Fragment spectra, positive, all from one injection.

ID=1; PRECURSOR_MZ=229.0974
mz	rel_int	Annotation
104.070	685	C4H10NO2+ loss of C6H7NS
171.100	1169
180.986	806
181.097	10000	C9H13N2O2+ loss of CH4S
182.089	1149
185.059	1028
Assignment: C10H17N2O2S+; most likely C10H16N2O2S as [M+H]+. No structure assigned. This scan alone may not settle the call. Estimated probability 0.91. Elutes at 136 s.
Structure candidates for C10H16N2O2S [M+H]+, most likely first: cyclo(methionylpropyl), CSCCC1NC(=O)C2CCCN2C1=O, p=0.31; CSCCc1ncc(C(C)C)n(O)c1=O, p=0.03; something else, p=0.66

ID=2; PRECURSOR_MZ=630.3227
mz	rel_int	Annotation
147.084	389
195.125	528
215.161	372
217.112	476
222.122	389
228.142	432
231.148	424	C14H19N2O+
240.132	657	C11H18N3O3+
241.136	813	C8H21N2O6+
244.130	10000
245.129	1030
246.137	432
255.106	476
300.153	337
304.175	381
305.177	476
311.184	346
314.166	588
331.040	372
343.186	718
360.219	796
369.194	1159
387.149	355
387.206	1237	C25H27N2O2+
391.190	727
391.227	381
411.264	441
414.816	597
415.228	571
416.221	536
498.245	381
510.298	484
528.608	536
578.741	493
627.362	346
630.324	7524	C30H44N7O8+ precursor
Assignment: C30H44N7O8+; most likely C30H43N7O8 as [M+H]+. No structure assigned. Likely class: Polypeptides. This scan alone may not settle the call. Estimated probability 0.92. Elutes at 140 s.
Structure candidates for C30H43N7O8 [M+H]+, most likely first: NCCCCC(NC(=O)C1CCC(=O)N1)C(=O)NC(Cc1ccccc1)C(=O)N1CCCC1C(=O)NC(CCC(N)=O)C(=O)O (in silico), p=0.21; something else, p=0.79

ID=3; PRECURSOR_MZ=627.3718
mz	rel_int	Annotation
98.062	480
130.049	703	C5H8NO3+
197.128	1417	C10H17N2O2+
199.106	761	C9H15N2O3+
217.123	1710	C14H17O2+
218.137	750
227.069	995
234.965	784
240.131	1194
244.129	10000	C10H18N3O4+
264.205	457	C15H26N3O+
268.145	562	C16H18N3O+
294.181	691
310.217	562	C21H28NO+
313.192	468
318.161	609
351.193	668
360.185	597	C14H26N5O6+
369.200	831
383.250	597
385.141	457	C14H21N6O7+
387.205	1675	C13H31N4O9+
391.157	679	C13H23N6O8+
405.213	550
411.266	550
412.275	831
415.151	515	C15H23N6O8+
415.215	1534
425.214	574
452.179	586
456.083	562
456.224	913	C22H34NO9+ loss of C7H17N5
484.258	621	C24H38NO9+ loss of C5H13N5
488.240	480
564.211	457
627.376	3936	C29H51N6O9+ precursor
Assignment: C29H51N6O9+; most likely C29H50N6O9 as [M+H]+. No structure assigned. This scan alone may not settle the call. Estimated probability 0.75. Elutes at 143 s.
Structure candidates for C29H50N6O9 [M+H]+, most likely first: CCC(C)C(NC(=O)C1CCCN1C(=O)C(N)C(C)C)C(=O)NC(C(=O)N1CCCC1C(=O)NC(C(=O)O)C(C)O)C(C)O, p=0.14; something else, p=0.86

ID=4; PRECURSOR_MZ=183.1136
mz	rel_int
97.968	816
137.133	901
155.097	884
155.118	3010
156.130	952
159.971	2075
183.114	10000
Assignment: Ion formula C9H15N2O2+; adduct and structure open. This scan alone may not settle the call. Elutes at 146 s.

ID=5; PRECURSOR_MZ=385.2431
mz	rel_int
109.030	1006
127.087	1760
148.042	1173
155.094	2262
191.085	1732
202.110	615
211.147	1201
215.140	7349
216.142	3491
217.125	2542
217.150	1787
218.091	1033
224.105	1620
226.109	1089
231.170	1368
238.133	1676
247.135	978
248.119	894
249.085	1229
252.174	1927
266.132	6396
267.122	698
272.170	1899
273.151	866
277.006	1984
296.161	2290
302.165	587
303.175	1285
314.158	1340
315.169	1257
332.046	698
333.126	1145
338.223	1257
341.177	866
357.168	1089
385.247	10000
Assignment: Ion formula C18H33N4O5+; adduct and structure open. This scan alone may not settle the call. Elutes at 146 s.

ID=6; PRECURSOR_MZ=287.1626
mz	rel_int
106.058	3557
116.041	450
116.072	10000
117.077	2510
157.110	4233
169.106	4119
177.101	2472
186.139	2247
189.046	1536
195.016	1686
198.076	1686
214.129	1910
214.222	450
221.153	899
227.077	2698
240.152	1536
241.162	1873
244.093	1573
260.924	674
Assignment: Tentative composition C13H23N2O5+. This scan alone may not settle the call. Some main peaks are unassigned, so the spectrum may be mixed. Elutes at 146 s.

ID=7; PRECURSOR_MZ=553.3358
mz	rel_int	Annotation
116.962	272
128.105	199
147.071	332
149.084	405
152.983	278
166.053	417
169.139	350
175.784	290
176.121	199
187.111	296	C13H15O+
187.999	338
197.125	689	C5H17N4O4+
211.147	1227	C16H19+
212.151	405
227.103	441
244.131	4368
245.071	417	C16H9N2O+
245.103	695
245.131	792	C19H17+
246.175	181
267.009	393
283.907	224
292.198	266
295.046	405
310.215	218
312.077	320
319.233	218
343.210	646
346.008	356
375.863	296
398.951	278
431.947	211
440.251	320
528.306	205
546.201	278
553.336	10000	C26H45N6O7+ precursor
Assignment: Tentative composition C26H45N6O7+. This scan alone may not settle the call. Estimated probability 0.72. Elutes at 148 s.
Structure candidates for C26H44N6O7 [M+H]+, most likely first: CC(C)CC(N)C(=O)N1CCCC1C(=O)NC(C(=O)N1CCCC1C(=O)NC(CCC(N)=O)C(=O)O)C(C)C, p=0.24; something else, p=0.76

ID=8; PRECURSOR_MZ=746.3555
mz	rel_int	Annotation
211.150	825
217.134	729
218.135	495
226.158	1514	C16H20N+
227.159	1046
244.105	454
244.141	729
244.168	2366	C16H22NO+
245.086	839
259.063	605
264.131	660
278.151	770
292.120	867
297.075	880
328.129	1086
350.161	564
351.201	1018
356.128	468
360.136	977
362.185	495
363.180	660
440.122	715
449.247	578
469.277	660
475.192	743
484.151	757
488.278	784
503.246	880
507.135	550
664.053	674
682.369	1431
683.370	660
709.867	729
717.181	454
743.390	798
746.357	10000	C35H52N7O9S+ precursor
Assignment: C35H52N7O9S+; most likely C35H51N7O9S as [M+H]+. No structure assigned. This scan alone may not settle the call. Estimated probability 0.82. Elutes at 149 s.
Structure candidates for C35H51N7O9S [M+H]+, most likely first: CS(=O)CCC(NC(=O)C1CCC(=O)N1)C(=O)N1CCCC1C(=O)NC(Cc1ccccc1)C(=O)N1CCCC1C(=O)NC(CCCCN)C(=O)O (in silico), p=0.18; something else, p=0.82

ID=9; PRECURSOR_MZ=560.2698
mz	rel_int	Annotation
120.082	925
121.086	408
141.098	432
169.094	852
170.088	432
217.132	231	C13H17N2O+
227.109	213
245.117	4036	C15H17O3+
246.116	724	C8H16N5O4+
247.947	128
248.115	359
248.970	134
249.826	91
252.059	256
298.150	402
299.158	389
303.176	146
316.163	822
326.091	408	C15H12N5O4+
335.032	164
362.794	164
392.187	731
402.178	134
413.204	225
489.191	304	C23H29N4O8+ loss of C4H9N
489.228	128
491.251	201	C24H35N4O7+ loss of C3H3NO
517.000	134
518.978	316
556.521	122
557.277	146
560.269	10000	C27H38N5O8+ precursor
Assignment: [M+H]+ of C27H37N5O8; probably CC(N)C(=O)N1CCCC1C(=O)NC(Cc1ccccc1)C(=O)N1CCCC1C(=O)NC(CCC(=O)O)C(=O)O or a near isomer. Estimated probability 0.74. Elutes at 152 s.
Structure candidates for C27H37N5O8 [M+H]+, most likely first: CC(N)C(=O)N1CCCC1C(=O)NC(Cc1ccccc1)C(=O)N1CCCC1C(=O)NC(CCC(=O)O)C(=O)O, p=0.74; something else, p=0.26

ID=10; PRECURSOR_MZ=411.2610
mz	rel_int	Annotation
102.016	583
120.068	1877
169.141	1683
181.095	2007	C9H13N2O2+
193.116	2266	C7H17N2O4+
199.102	1359	C4H15N4O5+
213.110	1844	C11H17O4+ loss of C9H18N4O
215.137	6440	C10H19N2O3+ loss of C10H16N2O2
229.144	1974	C12H21O4+ loss of C8H14N4O
272.158	1036	C12H22N3O4+ loss of C8H13NO
298.177	1813
299.182	1100	C16H27O5+ loss of C4H8N4
306.139	2233
311.668	1586
366.256	3496
373.165	1100
393.243	388
394.249	1100
411.263	10000	C20H35N4O5+ precursor
Assignment: C20H35N4O5+; most likely C20H34N4O5 as [M+H]+. No structure assigned. This scan alone may not settle the call. Estimated probability 0.75. Elutes at 154 s.

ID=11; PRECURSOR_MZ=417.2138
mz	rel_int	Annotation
86.104	567
106.041	517
116.073	588
120.085	486
127.084	1064
128.069	405	C6H10NO2+
128.095	720
143.118	598	C7H15N2O+
155.087	1266
183.146	497	C10H19N2O+
186.115	425
187.134	456	C10H19O3+
208.823	486
209.050	497
216.114	689
217.123	497	C14H17O2+
233.099	405
239.097	689
255.066	517	C15H11O4+ loss of C6H18N4O
263.142	3284	C19H19O+ loss of C2H10N4O4
264.153	497	C10H22N3O5+ loss of C11H7N
274.151	709
276.094	425	C13H14N3O4+ loss of C8H15NO
279.213	182
286.127	456
298.128	375
302.110	537	C15H16N3O4+ loss of C6H13NO
302.153	7710
303.159	2493
308.092	486
308.175	628	C19H22N3O+ loss of C2H7NO4
357.230	324
399.188	436
401.194	395
414.047	385
417.215	10000	C21H29N4O5+ precursor
Assignment: C21H29N4O5+; most likely C21H28N4O5 as [M+H]+. No structure assigned. This scan alone may not settle the call. Estimated probability 0.90. Elutes at 155 s.
Structure candidates for C21H28N4O5 [M+H]+, most likely first: NCC(=O)N1CCCC1C(=O)NC(Cc1ccccc1)C(=O)N1CCCC1C(=O)O (in silico), p=0.13; something else, p=0.87

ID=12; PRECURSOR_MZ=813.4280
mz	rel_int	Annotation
183.148	8236	C10H19N2O+
188.073	3726
215.116	2941
217.116	7518
228.171	3400
241.154	3792
244.057	4381
251.075	2615
267.086	2877
268.127	2746
284.118	3269
294.189	4249
312.194	10000
313.181	3138
318.169	8302
336.195	2418
339.202	2354
339.230	2418
353.949	2746
354.180	2746
355.192	2418
359.182	2289
383.177	2746
383.197	2354
393.216	3400
394.089	3203
403.045	3987
440.261	3335
498.244	5623
524.967	2289
528.299	4118
528.328	3072
535.124	2223
579.306	2484
597.340	3138
760.413	3007	C33H58N7O13+ loss of C3H3N
Assignment: Tentative composition C36H61N8O13+. This scan alone may not settle the call. Estimated probability 0.74. Elutes at 156 s.

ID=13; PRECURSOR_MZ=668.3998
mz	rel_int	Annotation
183.151	5368
195.121	3893
212.142	4026	C15H18N+
230.119	3221
241.115	2013
248.127	8926
263.106	2550
267.105	2684
294.187	2483
308.166	2753
315.192	1610
419.266	1947
422.287	1745
461.019	3290
537.303	3625
553.296	4430
555.255	1074
555.308	10000	C25H43N6O8+ loss of C6H11NO
556.322	805
585.902	2483
620.276	3356
Assignment: Tentative composition C31H54N7O9+. This scan alone may not settle the call. Estimated probability 0.69. Elutes at 160 s.
Structure candidates for C31H53N7O9 [M+H]+, most likely first: CCC(C)C(N)C(=O)N1CCCC1C(=O)N1CCCC1C(=O)NC(CC(C)C)C(=O)NC(C(=O)NC(CCC(N)=O)C(=O)O)C(C)O, p=0.24; something else, p=0.76

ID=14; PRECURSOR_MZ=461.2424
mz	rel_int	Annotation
112.043	2605
148.111	2553	C10H14N+
150.060	5054	C5H12NO2S+
181.106	1980
183.148	1771	C10H19N2O+
190.118	3752	C7H16N3O3+
202.124	2865
207.095	2084
223.117	3333
227.073	2084	C11H15O3S+
229.156	10000
230.164	4792	C14H20N3+
235.127	1823
244.125	1876
245.130	3231
249.122	4376	C13H17N2O3+
251.076	2031
252.134	2813
263.126	3439	C15H19O4+ loss of C5H18N4O2S
266.131	2135
268.176	2135	C11H26NO6+ loss of C9H11N3S
273.145	2500
276.183	1927
278.147	2345
279.163	3333
285.115	4168	C14H21O4S+ loss of C6H16N4O2
297.177	2500
299.033	2031
318.122	1823
327.652	2292
391.183	2500	C19H27N4O3S+ loss of CH10O3
423.233	1980
437.208	2969
443.199	1980
459.145	2135
459.201	4063
Assignment: C20H37N4O6S+; most likely C20H36N4O6S as [M+H]+. No structure assigned. Likely class: Carboxylic acids and derivatives. This scan alone may not settle the call. Estimated probability 0.88. Elutes at 160 s.
Structure candidates for C20H36N4O6S [M+H]+, most likely first: CCC(C)C(NC(=O)C1CCCN1C(=O)C(CCSC)NC(=O)C(N)C(C)O)C(=O)O (in silico), p=0.10; CSCCC(NC(=O)C(N)C(C)O)C(=O)N1CCCC1C(=O)NC(CC(C)C)C(=O)O (in silico), p=0.05; something else, p=0.85

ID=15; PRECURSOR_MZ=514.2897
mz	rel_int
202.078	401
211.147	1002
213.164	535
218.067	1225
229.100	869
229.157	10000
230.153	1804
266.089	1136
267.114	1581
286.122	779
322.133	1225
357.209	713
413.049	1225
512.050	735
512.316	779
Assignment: Formula candidates: C26H45NO7P+ (83% of fragment height). Elutes at 161 s.

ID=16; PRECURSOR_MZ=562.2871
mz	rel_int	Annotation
157.097	1639	C7H13N2O2+
175.110	3088	C12H15O+
183.114	1175	C14H15+
185.094	2487	C13H13O+
201.131	1311	C11H21OS+
215.138	1639	C10H19N2O3+
217.115	1613
229.110	1038	C9H17N4OS+
229.154	10000	C11H21N2O3+
230.153	1666	C15H20NO+
234.011	1366
301.087	901
316.124	956
316.973	1147
317.143	1311
321.934	901
326.863	1311
354.886	984
356.674	1421
360.189	1476
361.197	1120
365.025	1694
431.453	492
432.223	1394
521.513	956
541.028	738
553.329	1011
Assignment: C24H44N5O8S+; most likely C24H43N5O8S as [M+H]+. No structure assigned. This scan alone may not settle the call. Estimated probability 0.85. Elutes at 166 s.

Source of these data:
Source: Staphylococcus aureus
Mass spectrometer: maXis
Clinical group: atopic dermatitis
Extract: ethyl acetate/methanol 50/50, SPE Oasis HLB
Material: bacterial isolate extract
Study: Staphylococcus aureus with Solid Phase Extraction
